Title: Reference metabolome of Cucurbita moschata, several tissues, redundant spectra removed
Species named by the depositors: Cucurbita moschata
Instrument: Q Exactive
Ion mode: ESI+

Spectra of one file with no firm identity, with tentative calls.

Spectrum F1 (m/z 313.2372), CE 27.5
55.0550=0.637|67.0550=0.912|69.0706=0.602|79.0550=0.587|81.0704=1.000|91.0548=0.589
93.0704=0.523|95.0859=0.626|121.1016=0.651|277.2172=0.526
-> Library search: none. No confident formula. Neutral losses: 2 H2O to 277.2172. Small ions: 121.1016 C9H13+, 95.0859 C7H11+, 93.0704 C7H9+, 91.0548 C7H7+, 81.0704 C6H9+. Possible markers: 91.0548 (benzyl or tropylium).

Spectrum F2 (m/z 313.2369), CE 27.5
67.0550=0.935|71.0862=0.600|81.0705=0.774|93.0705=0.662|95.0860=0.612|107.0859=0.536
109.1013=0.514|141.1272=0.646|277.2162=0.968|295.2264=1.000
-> Composition C18H33O4+; not identified further.
Peak assignments: 277.2162 C18H29O2+ (2 H2O lost); 141.1272 C9H17O+; 109.1013 C8H13+; 107.0859 C8H11+; 95.0860 C7H11+; 93.0705 C7H9+; 81.0705 C6H9+; 71.0862 C5H11+; 67.0550 C5H7+
Chance of each structure for C18H32O4 [M+H]+: CCCCCC(=O)CCCC(=O)CCCCCCCC(=O)O (in silico) (0.08); none of these (0.92)

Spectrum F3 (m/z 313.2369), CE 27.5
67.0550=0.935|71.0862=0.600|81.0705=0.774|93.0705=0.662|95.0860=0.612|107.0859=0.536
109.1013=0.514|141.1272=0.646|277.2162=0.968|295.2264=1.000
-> Composition C18H33O4+; not identified further.
Peak assignments: 277.2162 C18H29O2+ (2 H2O lost); 141.1272 C9H17O+; 109.1013 C8H13+; 107.0859 C8H11+; 95.0860 C7H11+; 93.0705 C7H9+; 81.0705 C6H9+; 71.0862 C5H11+; 67.0550 C5H7+
Chance of each structure for C18H32O4 [M+H]+: CCCCCC(=O)CCCC(=O)CCCCCCCC(=O)O (in silico) (0.08); none of these (0.92)

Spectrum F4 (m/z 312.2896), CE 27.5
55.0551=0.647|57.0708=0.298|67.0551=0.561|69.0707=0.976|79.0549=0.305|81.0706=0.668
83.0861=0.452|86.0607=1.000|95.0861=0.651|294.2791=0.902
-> Tentatively the lipid SPB 19:2;O2 (C19H37NO2, [M+H]+).
Peak assignments: 294.2791 C19H36NO+ (H2O lost); 95.0861 C7H11+; 86.0607 C4H8NO+; 83.0861 C6H11+; 81.0706 C6H9+; 79.0549 C6H7+; 69.0707 C5H9+; 67.0551 C5H7+; 57.0708 C4H9+; 55.0551 C4H7+

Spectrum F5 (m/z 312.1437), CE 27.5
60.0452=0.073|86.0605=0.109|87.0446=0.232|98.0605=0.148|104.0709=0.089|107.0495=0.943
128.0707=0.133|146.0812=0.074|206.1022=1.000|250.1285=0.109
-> C15H22NO6+; most likely C15H21NO6 as [M+H]+. No structure assigned.
Peak assignments: 206.1022 C8H16NO5+; 146.0812 C6H12NO3+; 128.0707 C6H10NO2+; 107.0495 C7H7O+; 104.0709 C4H10NO2+; 98.0605 C5H8NO+; 87.0446 C4H7O2+; 86.0605 C4H8NO+; 60.0452 C2H6NO+

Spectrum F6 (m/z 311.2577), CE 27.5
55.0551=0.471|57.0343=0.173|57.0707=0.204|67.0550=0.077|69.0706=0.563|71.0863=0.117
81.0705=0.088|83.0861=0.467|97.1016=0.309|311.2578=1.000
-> Tentatively the lipid MG 16:1 (C19H36O4, [M+H-H2O]+).
Peak assignments: 311.2578 C19H35O3+ (precursor); 97.1016 C7H13+; 83.0861 C6H11+; 81.0705 C6H9+; 71.0863 C5H11+; 69.0706 C5H9+; 67.0550 C5H7+; 57.0707 C4H9+; 57.0343 C3H5O+; 55.0551 C4H7+

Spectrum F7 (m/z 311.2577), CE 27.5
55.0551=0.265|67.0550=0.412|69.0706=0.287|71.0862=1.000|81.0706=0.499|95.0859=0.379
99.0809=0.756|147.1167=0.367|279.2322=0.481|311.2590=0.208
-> Tentatively the lipid FA 18:2;O methyl ester (C19H34O3, [M+H]+).
Peak assignments: 311.2590 C19H35O3+ (precursor); 279.2322 C18H31O2+ (CH4O lost); 147.1167 C11H15+; 99.0809 C6H11O+; 95.0859 C7H11+; 81.0706 C6H9+; 71.0862 C5H11+; 69.0706 C5H9+; 67.0550 C5H7+; 55.0551 C4H7+

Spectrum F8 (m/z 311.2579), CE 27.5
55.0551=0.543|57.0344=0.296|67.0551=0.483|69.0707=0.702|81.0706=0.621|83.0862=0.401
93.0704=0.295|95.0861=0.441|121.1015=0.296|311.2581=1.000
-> Tentatively the lipid FA 18:2;O methyl ester (C19H34O3, [M+H]+).
Peak assignments: 311.2581 C19H35O3+ (precursor); 121.1015 C9H13+; 95.0861 C7H11+; 93.0704 C7H9+; 83.0862 C6H11+; 81.0706 C6H9+; 69.0707 C5H9+; 67.0551 C5H7+; 57.0344 C3H5O+; 55.0551 C4H7+

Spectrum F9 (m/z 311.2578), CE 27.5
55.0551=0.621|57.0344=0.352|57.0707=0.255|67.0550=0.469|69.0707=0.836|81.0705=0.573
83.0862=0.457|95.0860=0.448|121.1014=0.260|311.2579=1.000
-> Tentatively the lipid MG 16:1 (C19H36O4, [M+H-H2O]+).
Peak assignments: 311.2579 C19H35O3+ (precursor); 121.1014 C9H13+; 95.0860 C7H11+; 83.0862 C6H11+; 81.0705 C6H9+; 69.0707 C5H9+; 67.0550 C5H7+; 57.0707 C4H9+; 57.0344 C3H5O+; 55.0551 C4H7+

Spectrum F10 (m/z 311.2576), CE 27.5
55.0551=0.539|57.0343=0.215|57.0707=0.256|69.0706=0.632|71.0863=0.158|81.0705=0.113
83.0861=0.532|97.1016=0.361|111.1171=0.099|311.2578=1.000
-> Tentatively the lipid MG 16:1 (C19H36O4, [M+H-H2O]+).
Peak assignments: 311.2578 C19H35O3+ (precursor); 111.1171 C8H15+; 97.1016 C7H13+; 83.0861 C6H11+; 81.0705 C6H9+; 71.0863 C5H11+; 69.0706 C5H9+; 57.0707 C4H9+; 57.0343 C3H5O+; 55.0551 C4H7+

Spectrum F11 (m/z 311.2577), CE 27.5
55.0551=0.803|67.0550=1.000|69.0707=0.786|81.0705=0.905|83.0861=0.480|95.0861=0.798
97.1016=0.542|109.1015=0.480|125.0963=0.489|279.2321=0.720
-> Tentatively the lipid FA 18:2;O methyl ester (C19H34O3, [M+H]+).
Peak assignments: 279.2321 C18H31O2+ (CH4O lost); 125.0963 C8H13O+; 109.1015 C8H13+; 97.1016 C7H13+; 95.0861 C7H11+; 83.0861 C6H11+; 81.0705 C6H9+; 69.0707 C5H9+; 67.0550 C5H7+; 55.0551 C4H7+

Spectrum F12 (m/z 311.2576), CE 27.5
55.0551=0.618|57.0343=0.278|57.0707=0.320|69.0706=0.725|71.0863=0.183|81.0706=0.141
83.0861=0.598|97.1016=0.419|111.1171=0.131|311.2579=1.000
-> Tentatively the lipid MG 16:1 (C19H36O4, [M+H-H2O]+).
Peak assignments: 311.2579 C19H35O3+ (precursor); 111.1171 C8H15+; 97.1016 C7H13+; 83.0861 C6H11+; 81.0706 C6H9+; 71.0863 C5H11+; 69.0706 C5H9+; 57.0707 C4H9+; 57.0343 C3H5O+; 55.0551 C4H7+

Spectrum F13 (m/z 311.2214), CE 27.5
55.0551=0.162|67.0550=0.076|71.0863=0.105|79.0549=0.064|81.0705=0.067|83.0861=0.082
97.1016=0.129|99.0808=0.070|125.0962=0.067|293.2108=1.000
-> Composition C18H31O4+; not identified further.

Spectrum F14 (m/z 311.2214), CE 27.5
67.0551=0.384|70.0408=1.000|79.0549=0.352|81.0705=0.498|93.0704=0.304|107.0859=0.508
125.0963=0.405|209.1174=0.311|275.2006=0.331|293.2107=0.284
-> Tentative composition C18H31O4+.
Peak assignments: 275.2006 C18H27O2+ (2 H2O lost); 209.1174 C12H17O3+; 125.0963 C8H13O+; 107.0859 C8H11+; 93.0704 C7H9+; 81.0705 C6H9+; 79.0549 C6H7+; 67.0551 C5H7+

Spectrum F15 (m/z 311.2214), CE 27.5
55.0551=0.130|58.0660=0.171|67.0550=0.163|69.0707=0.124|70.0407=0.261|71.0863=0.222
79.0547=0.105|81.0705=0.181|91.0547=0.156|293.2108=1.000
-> Composition C18H31O4+; not identified further.
Peak assignments: 91.0547 C7H7+; 81.0705 C6H9+; 79.0547 C6H7+; 71.0863 C5H11+; 69.0707 C5H9+; 67.0550 C5H7+; 55.0551 C4H7+

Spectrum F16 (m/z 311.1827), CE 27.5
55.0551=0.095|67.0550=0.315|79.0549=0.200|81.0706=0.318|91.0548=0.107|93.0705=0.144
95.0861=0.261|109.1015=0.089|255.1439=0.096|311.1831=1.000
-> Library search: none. No confident formula. Small ions: 109.1015 C8H13+, 95.0861 C7H11+, 93.0705 C7H9+, 91.0548 C7H7+, 79.0549 C6H7+. Possible markers: 91.0548 (benzyl or tropylium).

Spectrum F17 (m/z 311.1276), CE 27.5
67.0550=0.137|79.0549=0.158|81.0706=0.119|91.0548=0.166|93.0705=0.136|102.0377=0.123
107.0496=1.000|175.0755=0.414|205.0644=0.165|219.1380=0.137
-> Tentative composition C19H19O4+.
Peak assignments: 205.0644 C15H9O+; 175.0755 C11H11O2+; 107.0496 C7H7O+; 93.0705 C7H9+; 91.0548 C7H7+; 81.0706 C6H9+; 79.0549 C6H7+; 67.0550 C5H7+

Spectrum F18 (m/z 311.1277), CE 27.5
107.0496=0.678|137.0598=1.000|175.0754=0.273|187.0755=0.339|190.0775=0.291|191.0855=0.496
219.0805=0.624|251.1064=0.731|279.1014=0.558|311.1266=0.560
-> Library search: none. No confident formula. Neutral losses: CH4O to 279.1014, C2H4O2 to 251.1064. Small ions: 107.0496 C7H7O+.

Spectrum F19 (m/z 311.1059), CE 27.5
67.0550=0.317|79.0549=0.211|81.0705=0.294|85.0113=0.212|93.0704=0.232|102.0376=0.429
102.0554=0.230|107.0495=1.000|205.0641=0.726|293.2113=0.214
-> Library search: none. Ranked ion formulas (unconfirmed): C14H19N2O4S+ 0.60. The first would be C14H18N2O4S as [M+H]+. Under C14H19N2O4S+: fragment formulas: 205.0641 C7H13N2O3S+, 107.0495 C7H7O+, 102.0554 C4H8NO2+, 102.0376 C4H8NS+, 93.0704 C7H9+, 85.0113 C4H5S+, 81.0705 C6H9+, 79.0549 C6H7+, 67.0550 C5H7+.

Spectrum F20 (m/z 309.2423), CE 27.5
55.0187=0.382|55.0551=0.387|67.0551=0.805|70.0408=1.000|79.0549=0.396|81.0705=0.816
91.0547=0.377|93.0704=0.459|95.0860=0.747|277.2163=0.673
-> Tentatively the lipid MG 16:2 (C19H34O4, [M+H-H2O]+).
Peak assignments: 277.2163 C18H29O2+ (CH4O lost); 95.0860 C7H11+; 93.0704 C7H9+; 91.0547 C7H7+; 81.0705 C6H9+; 79.0549 C6H7+; 67.0551 C5H7+; 55.0551 C4H7+; 55.0187 C3H3O+

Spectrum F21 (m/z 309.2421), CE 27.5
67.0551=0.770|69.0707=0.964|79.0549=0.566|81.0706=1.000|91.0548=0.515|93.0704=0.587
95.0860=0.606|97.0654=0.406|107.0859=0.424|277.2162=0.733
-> Tentatively the lipid FA 18:3;O methyl ester (C19H32O3, [M+H]+).
Peak assignments: 277.2162 C18H29O2+ (CH4O lost); 107.0859 C8H11+; 97.0654 C6H9O+; 95.0860 C7H11+; 93.0704 C7H9+; 91.0548 C7H7+; 81.0706 C6H9+; 79.0549 C6H7+; 69.0707 C5H9+; 67.0551 C5H7+

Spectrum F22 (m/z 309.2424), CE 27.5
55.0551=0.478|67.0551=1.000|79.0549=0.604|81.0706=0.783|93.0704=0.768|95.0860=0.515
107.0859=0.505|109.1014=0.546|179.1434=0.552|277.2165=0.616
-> Tentatively the lipid FA 18:3;O methyl ester (C19H32O3, [M+H]+).
Peak assignments: 277.2165 C18H29O2+ (CH4O lost); 179.1434 C12H19O+; 109.1014 C8H13+; 107.0859 C8H11+; 95.0860 C7H11+; 93.0704 C7H9+; 81.0706 C6H9+; 79.0549 C6H7+; 67.0551 C5H7+; 55.0551 C4H7+

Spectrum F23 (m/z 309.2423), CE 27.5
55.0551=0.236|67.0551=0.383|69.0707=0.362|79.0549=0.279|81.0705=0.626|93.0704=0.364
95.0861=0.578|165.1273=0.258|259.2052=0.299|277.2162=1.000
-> Tentatively the lipid FA 18:3;O methyl ester (C19H32O3, [M+H]+).
Peak assignments: 277.2162 C18H29O2+ (CH4O lost); 165.1273 C11H17O+; 95.0861 C7H11+; 93.0704 C7H9+; 81.0705 C6H9+; 79.0549 C6H7+; 69.0707 C5H9+; 67.0551 C5H7+; 55.0551 C4H7+

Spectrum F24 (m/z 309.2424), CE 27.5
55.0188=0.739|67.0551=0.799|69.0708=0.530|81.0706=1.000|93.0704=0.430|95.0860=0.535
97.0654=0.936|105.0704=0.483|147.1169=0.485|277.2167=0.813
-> Tentatively the lipid FA 18:3;O methyl ester (C19H32O3, [M+H]+).
Peak assignments: 277.2167 C18H29O2+ (CH4O lost); 147.1169 C11H15+; 105.0704 C8H9+; 97.0654 C6H9O+; 95.0860 C7H11+; 93.0704 C7H9+; 81.0706 C6H9+; 69.0708 C5H9+; 67.0551 C5H7+; 55.0188 C3H3O+

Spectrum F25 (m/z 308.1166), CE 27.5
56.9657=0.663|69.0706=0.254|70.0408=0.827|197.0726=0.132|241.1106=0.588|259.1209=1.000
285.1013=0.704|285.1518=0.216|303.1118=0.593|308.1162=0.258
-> Likely calcium adduct ion: CaC14H22NO4+.

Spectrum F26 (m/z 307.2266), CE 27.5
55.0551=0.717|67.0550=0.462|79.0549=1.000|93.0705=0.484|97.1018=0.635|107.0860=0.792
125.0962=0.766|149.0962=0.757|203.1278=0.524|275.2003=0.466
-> Tentatively the lipid FA 18:4;O methyl ester (C19H30O3, [M+H]+).
Peak assignments: 149.0962 C10H13O+; 125.0962 C8H13O+; 107.0860 C8H11+; 97.1018 C7H13+; 93.0705 C7H9+; 79.0549 C6H7+; 67.0550 C5H7+; 55.0551 C4H7+

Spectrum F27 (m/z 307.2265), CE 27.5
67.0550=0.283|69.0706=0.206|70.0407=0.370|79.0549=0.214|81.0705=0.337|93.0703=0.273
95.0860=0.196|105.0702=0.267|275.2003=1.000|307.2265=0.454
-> Composition C19H31O3+; not identified further.
Peak assignments: 307.2265 C19H31O3+ (precursor); 105.0702 C8H9+; 95.0860 C7H11+; 93.0703 C7H9+; 81.0705 C6H9+; 79.0549 C6H7+; 69.0706 C5H9+; 67.0550 C5H7+
Chance of each structure for C19H30O3 [M+H]+: CCC=CCC1C(=O)C=CC1CCCCCCCC(=O)OC (0.10); none of these (0.90)

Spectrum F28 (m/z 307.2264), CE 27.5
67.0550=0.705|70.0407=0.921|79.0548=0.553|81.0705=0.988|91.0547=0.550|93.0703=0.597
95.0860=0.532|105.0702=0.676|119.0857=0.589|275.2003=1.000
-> Composition C19H31O3+; not identified further.
Peak assignments: 119.0857 C9H11+; 105.0702 C8H9+; 95.0860 C7H11+; 93.0703 C7H9+; 91.0547 C7H7+; 81.0705 C6H9+; 79.0548 C6H7+; 67.0550 C5H7+
Chance of each structure for C19H30O3 [M+H]+: CCC=CCC1C(=O)C=CC1CCCCCCCC(=O)OC (0.10); none of these (0.90)

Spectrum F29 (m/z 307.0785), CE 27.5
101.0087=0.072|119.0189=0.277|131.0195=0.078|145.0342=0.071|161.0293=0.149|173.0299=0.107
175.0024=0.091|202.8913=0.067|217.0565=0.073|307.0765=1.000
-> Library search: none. No confident formula.

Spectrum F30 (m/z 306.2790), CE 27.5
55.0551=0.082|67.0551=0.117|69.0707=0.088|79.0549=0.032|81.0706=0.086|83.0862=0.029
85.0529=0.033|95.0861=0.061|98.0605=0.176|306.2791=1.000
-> C20H36NO+; most likely C20H35NO as [M+H]+. No structure assigned.
Peak assignments: 306.2791 C20H36NO+ (precursor); 98.0605 C5H8NO+; 95.0861 C7H11+; 83.0862 C6H11+; 81.0706 C6H9+; 79.0549 C6H7+; 69.0707 C5H9+; 67.0551 C5H7+; 55.0551 C4H7+
Chance of each structure for C20H35NO [M+H]+: 2-[(8Z,11Z)-heptadeca-8,11-dienyl]-4,5-dihydro-1,3-oxazole, CCCCCC=CCC=CCCCCCCCC1=NCCO1 (0.49); none of these (0.51)
